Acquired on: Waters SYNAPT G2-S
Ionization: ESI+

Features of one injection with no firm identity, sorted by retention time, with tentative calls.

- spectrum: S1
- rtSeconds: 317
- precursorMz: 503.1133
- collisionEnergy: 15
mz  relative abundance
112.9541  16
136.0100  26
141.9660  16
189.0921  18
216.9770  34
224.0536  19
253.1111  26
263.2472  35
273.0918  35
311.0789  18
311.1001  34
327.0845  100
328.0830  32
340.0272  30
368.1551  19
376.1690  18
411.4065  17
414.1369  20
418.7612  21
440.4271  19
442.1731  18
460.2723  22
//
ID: Losses from the precursor: C6H8O6 to 327.0845.

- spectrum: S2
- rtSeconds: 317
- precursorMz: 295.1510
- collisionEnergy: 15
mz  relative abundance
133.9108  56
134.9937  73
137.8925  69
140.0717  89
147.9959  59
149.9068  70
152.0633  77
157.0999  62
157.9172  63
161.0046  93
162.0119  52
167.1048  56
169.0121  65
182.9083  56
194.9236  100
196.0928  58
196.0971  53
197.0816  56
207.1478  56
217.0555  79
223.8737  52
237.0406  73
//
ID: Ion formula probably C16H23O5+. This scan alone may not settle the call. Much of the strong signal is not assigned to this ion.

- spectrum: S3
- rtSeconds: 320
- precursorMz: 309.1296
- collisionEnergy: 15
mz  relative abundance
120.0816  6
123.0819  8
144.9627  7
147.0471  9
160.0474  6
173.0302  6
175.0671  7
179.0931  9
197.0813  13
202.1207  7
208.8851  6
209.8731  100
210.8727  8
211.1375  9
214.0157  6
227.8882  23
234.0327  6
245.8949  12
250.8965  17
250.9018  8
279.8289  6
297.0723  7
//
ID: Small ions: 123.0819 C8H11O+, 120.0816 C8H10N+.

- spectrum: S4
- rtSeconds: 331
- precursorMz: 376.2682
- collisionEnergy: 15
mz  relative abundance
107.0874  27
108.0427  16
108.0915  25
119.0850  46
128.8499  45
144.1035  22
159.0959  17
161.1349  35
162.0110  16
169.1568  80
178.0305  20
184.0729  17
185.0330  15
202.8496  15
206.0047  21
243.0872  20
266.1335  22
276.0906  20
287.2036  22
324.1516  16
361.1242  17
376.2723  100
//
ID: No annotation.

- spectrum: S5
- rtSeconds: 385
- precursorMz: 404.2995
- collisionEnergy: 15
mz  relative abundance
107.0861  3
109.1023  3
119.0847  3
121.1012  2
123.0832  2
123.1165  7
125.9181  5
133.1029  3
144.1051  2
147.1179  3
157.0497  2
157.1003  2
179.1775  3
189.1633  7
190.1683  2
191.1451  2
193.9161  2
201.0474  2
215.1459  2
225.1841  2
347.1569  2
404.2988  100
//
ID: Small ions: 147.1179 C11H15+, 121.1012 C9H13+, 109.1023 C8H13+, 107.0861 C8H11+.

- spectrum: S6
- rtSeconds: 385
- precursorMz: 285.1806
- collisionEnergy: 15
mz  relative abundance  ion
102.0545  7  C4H8NO2+
105.0710  18  C8H9+
115.0546  29  C9H7+
117.0705  11  C9H9+
121.9957  10
129.0662  21  C5H9N2O2+
130.0506  100  C5H8NO3+
131.0517  12
131.0849  13  C10H11+
137.0598  20  C8H9O2+
139.1119  16  C9H15O+
141.0678  6
145.1012  6  C11H13+
147.0777  13  C5H11N2O3+
159.1193  10
160.0530  10
170.0649  8
171.0793  6  C12H11O+
171.1165  11  C13H15+
197.1301  10  C10H17N2O2+ (loss of C4H8O2)
203.0703  32
285.1826  7  C14H25N2O4+ (precursor)
//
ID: Ion formula probably C14H25N2O4+.

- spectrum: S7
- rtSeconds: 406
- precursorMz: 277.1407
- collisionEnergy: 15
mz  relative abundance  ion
105.0706  45  C8H9+
107.0867  51  C8H11+
115.0548  85  C9H7+
117.0732  78
119.0850  59  C9H11+
121.1000  100
129.0706  62  C10H9+
131.0851  44  C10H11+
133.1035  88
141.0716  78
142.0779  42
147.0816  47  C10H11O+
153.0680  44
157.1010  91  C12H13+
159.1163  44  C12H15+
171.0380  49
171.1177  54  C13H15+
173.1349  42
183.0346  42
201.0445  92
216.0786  50
277.1407  79  C14H22NaO4+ (precursor)
//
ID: Ion formula probably C14H22NaO4+. Another ion of the same compound would help confirm this.

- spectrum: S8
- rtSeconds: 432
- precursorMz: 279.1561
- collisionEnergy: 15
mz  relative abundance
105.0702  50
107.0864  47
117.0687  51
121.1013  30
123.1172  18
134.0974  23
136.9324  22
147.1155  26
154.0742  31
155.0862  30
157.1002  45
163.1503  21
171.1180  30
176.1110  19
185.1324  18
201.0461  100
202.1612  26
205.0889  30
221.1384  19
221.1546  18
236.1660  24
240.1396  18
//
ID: Losses from the precursor: C5H8O4 to 147.1155. Small ions: 171.1180 C13H15+, 123.1172 C9H15+, 121.1013 C9H13+, 107.0864 C8H11+.

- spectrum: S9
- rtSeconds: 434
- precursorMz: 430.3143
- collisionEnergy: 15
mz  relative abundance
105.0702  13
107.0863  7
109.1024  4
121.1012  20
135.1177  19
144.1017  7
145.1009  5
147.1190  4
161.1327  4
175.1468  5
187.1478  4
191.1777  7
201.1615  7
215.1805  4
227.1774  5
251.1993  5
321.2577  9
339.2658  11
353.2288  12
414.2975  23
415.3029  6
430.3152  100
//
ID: Small ions: 161.1327 C12H17+, 135.1177 C10H15+, 121.1012 C9H13+, 109.1024 C8H13+, 107.0863 C8H11+, 105.0702 C8H9+.

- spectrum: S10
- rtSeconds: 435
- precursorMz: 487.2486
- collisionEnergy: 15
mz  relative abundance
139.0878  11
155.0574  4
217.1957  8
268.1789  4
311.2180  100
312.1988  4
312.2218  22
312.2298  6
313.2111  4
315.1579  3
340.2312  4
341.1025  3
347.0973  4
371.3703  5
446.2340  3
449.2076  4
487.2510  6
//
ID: Losses from the precursor: C6H8O6 to 311.2180. Small ions: 139.0878 C7H11N2O+.

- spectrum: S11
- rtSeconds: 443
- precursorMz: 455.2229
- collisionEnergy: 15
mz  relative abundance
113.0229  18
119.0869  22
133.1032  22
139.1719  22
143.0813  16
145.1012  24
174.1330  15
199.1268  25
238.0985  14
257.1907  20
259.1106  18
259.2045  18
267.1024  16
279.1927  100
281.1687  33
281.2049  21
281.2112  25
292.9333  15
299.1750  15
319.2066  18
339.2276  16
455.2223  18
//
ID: Losses from the precursor: C6H8O6 to 279.1927. Small ions: 145.1012 C11H13+.

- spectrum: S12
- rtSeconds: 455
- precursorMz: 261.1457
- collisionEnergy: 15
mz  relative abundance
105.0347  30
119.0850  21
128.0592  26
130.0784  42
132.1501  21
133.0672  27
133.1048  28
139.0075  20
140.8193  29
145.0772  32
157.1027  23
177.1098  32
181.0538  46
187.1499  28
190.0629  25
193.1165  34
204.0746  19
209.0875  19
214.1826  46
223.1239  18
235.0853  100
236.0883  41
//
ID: Small ions: 132.1501 C6H18N3+.

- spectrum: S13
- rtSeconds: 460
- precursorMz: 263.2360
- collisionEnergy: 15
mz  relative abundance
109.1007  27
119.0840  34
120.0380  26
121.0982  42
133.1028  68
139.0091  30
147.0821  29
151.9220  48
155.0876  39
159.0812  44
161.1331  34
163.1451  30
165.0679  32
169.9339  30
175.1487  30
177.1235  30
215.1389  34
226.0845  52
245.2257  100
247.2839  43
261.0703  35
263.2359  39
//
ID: Ion formula probably C18H31O+. Much of the strong signal is not assigned to this ion.

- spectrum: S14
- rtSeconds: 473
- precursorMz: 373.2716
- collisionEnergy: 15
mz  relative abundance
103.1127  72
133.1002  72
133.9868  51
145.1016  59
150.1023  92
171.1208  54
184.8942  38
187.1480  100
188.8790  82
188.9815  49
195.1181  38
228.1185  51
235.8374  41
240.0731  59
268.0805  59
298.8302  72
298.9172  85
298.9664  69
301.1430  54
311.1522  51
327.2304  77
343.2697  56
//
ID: Composition C24H37O3+; not identified further. This scan alone may not settle the call. Much of the strong signal is not assigned to this ion.
